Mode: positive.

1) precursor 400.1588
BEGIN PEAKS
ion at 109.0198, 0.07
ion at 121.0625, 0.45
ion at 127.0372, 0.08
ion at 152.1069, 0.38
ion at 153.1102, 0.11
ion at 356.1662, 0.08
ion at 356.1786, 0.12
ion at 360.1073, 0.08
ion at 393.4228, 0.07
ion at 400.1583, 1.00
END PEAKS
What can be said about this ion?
Losses from the precursor: CO2 to 356.1662. Observed at 68 s.

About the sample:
Species: Citrus sinensis
Acquired on: maXis 4G
Sample: extract: ethanol (100%); material: leaf
Project: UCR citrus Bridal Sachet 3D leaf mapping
